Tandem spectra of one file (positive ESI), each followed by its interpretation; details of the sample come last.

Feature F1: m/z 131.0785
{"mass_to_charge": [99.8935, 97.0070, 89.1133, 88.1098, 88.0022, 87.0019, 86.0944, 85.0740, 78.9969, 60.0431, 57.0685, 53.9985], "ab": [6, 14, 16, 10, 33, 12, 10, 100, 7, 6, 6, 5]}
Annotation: Mass differences fit CH2O2 to 85.0740. Small ions: 60.0431 C2H6NO+, 57.0685 C4H9+. RT 9.8 min.

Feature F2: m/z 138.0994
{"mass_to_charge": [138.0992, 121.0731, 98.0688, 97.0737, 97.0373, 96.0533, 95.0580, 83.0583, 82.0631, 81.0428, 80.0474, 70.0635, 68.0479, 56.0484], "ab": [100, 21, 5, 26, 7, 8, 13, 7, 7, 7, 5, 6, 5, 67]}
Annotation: Mass differences fit NH3 to 121.0731, C3H6 to 96.0533. Small ions: 70.0635 C4H8N+, 56.0484 C3H6N+. Tentative formulas, best first: C5H13N3Na+ (86% of fragment height). RT 9.8 min.

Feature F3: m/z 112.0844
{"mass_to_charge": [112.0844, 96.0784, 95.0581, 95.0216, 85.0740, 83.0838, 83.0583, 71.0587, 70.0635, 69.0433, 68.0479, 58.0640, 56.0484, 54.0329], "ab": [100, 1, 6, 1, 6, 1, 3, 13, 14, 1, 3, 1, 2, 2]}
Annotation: Mass differences fit NH3 to 95.0581, HCN to 85.0740. Small ions: 71.0587 C3H7N2+, 70.0635 C4H8N+, 69.0433 C3H5N2+, 58.0640 C3H8N+, 56.0484 C3H6N+, 54.0329 C3H4N+. Commonly read as 70.0635 (proline immonium), though other structures fit. RT 9.9 min.

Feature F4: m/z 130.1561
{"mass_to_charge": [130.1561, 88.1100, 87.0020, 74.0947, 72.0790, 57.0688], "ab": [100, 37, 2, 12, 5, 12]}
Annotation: Mass differences fit C3H6 to 88.1100. Small ions: 57.0688 C4H9+. RT 9.9 min.

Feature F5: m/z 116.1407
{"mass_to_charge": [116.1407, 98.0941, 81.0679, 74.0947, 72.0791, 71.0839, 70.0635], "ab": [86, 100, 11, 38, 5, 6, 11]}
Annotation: Mass differences fit C3H6 to 74.0947. Small ions: 72.0791 C4H10N+, 71.0839 C5H11+. RT 9.9 min.

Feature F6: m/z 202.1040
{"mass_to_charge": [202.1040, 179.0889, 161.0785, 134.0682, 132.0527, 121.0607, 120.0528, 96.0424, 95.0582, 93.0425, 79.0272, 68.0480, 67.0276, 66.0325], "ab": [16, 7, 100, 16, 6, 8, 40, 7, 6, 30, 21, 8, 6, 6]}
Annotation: Small ions: 67.0276 C3H3N2+. RT 10.0 min.

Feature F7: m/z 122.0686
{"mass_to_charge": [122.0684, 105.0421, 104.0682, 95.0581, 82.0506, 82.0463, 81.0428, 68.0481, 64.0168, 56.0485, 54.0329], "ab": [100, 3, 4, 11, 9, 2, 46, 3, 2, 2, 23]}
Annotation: Mass differences fit HCN to 95.0581. Small ions: 54.0329 C3H4N+. Tentative formulas, best first: C4H9N3Na+ (78% of fragment height). RT 9.9 min.

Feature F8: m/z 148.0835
{"mass_to_charge": [148.0834, 125.0682, 124.9645, 123.9612, 121.0731, 107.0579, 105.0675, 80.0475, 67.0276, 66.0324, 66.0197, 64.9257], "ab": [100, 7, 6, 10, 6, 67, 7, 4, 27, 31, 4, 7], "annotation": ["C6H11N3Na+ (precursor)", "", "", "", "C5H10N2Na+ (loss of HCN)", "C4H8N2Na+ (loss of C2H3N)", "", "C3H7NNa+ (loss of C3H4N2)", "", "", "", ""]}
Annotation: Ion formula probably C6H11N3Na+. Another ion of the same compound would help confirm this. RT 10.0 min.

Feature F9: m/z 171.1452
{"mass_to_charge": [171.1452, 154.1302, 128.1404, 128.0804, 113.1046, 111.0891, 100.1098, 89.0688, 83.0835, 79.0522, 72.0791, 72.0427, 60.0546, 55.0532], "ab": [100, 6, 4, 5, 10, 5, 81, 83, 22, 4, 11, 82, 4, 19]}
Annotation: Not annotated. RT 9.8 min.

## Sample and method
Organism: Mus musculus
MS platform: Q Exactive
Study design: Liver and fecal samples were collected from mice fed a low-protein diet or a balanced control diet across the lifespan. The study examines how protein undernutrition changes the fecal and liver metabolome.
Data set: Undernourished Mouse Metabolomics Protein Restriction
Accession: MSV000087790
